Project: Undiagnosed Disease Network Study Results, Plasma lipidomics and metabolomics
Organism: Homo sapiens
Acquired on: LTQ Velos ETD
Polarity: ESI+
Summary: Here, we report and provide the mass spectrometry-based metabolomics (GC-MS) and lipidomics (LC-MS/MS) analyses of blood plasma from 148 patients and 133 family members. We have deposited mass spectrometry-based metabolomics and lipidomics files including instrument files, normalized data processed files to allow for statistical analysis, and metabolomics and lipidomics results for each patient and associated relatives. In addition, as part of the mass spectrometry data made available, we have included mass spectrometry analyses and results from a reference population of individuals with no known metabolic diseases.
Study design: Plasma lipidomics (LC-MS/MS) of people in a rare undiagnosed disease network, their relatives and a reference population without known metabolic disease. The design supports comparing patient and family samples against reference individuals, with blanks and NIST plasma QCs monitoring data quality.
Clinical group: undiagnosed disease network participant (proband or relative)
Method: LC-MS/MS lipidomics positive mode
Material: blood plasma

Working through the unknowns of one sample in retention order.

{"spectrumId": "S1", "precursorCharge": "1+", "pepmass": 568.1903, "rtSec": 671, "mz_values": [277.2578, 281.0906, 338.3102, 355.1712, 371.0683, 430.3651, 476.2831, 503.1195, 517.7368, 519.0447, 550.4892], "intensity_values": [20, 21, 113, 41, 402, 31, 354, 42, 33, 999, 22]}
Likely siloxane background ion. This scan alone may not settle the call.

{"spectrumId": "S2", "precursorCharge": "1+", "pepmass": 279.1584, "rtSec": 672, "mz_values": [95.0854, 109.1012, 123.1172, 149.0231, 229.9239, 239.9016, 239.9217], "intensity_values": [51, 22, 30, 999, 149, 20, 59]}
Ion C16H23O4+, likely [M+H]+ of C16H22O4; structure open.
Possible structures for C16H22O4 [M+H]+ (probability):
- Dibutyl phthalate, CCCCOC(=O)c1ccccc1C(=O)OCCCC (0.30)
- Diisobutyl phthalate, CC(C)COC(=O)c1ccccc1C(=O)OCC(C)C (0.08)
- MEHP, CCCCC(CC)COC(=O)c1ccccc1C(=O)O (0.05)
- Octyl hydrogen phthalate, CCCCCCCCOC(=O)c1ccccc1C(=O)O (0.05)
- not listed (0.52)
Peak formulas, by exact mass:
- 95.0854 C7H11+
- 149.0231 C8H5O3+

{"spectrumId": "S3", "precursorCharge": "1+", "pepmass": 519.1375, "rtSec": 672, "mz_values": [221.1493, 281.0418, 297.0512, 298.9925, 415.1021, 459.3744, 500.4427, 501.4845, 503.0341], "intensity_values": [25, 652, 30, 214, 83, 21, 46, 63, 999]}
Likely siloxane background ion. This scan alone may not settle the call.

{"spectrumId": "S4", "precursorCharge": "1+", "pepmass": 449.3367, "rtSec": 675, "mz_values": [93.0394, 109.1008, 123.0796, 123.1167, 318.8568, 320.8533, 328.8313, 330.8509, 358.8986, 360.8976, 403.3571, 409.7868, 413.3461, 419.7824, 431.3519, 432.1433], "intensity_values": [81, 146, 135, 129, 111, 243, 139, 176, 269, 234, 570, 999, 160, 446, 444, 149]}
Best ion formula, uncertain: C26H45N2O4+. This scan alone may not settle the call. Some main peaks are unassigned, so the spectrum may be mixed.

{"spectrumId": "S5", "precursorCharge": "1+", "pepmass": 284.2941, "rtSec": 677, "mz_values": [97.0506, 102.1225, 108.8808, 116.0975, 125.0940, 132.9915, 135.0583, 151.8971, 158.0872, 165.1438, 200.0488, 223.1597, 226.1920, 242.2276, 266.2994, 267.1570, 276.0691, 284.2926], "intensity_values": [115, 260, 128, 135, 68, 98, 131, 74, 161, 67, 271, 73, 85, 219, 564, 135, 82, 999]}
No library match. Formula: undetermined.

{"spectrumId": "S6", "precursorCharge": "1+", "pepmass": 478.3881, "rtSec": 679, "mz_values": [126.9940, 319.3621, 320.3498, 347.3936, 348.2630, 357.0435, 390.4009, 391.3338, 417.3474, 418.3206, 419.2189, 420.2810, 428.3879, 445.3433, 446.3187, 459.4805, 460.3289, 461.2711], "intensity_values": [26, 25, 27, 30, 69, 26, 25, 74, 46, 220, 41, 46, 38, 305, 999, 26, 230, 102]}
Best ion formula, uncertain: C29H52NO4+. This scan alone may not settle the call. Some main peaks are unassigned, so the spectrum may be mixed.

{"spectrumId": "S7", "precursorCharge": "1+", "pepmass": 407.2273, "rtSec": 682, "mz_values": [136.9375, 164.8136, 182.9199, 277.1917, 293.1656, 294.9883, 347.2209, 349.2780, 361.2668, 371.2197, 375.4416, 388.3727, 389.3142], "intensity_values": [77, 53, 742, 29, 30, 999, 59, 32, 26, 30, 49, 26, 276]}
Best ion formula, uncertain: C20H39O4S2+. This scan alone may not settle the call. Some main peaks are unassigned, so the spectrum may be mixed.

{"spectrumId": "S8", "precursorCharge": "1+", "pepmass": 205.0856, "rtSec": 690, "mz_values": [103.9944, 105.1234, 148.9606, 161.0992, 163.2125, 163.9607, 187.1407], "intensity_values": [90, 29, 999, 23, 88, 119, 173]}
Ion formula C12H13O3+; adduct and structure open. May be an in-source fragment. Some main peaks are unassigned, so the spectrum may be mixed.
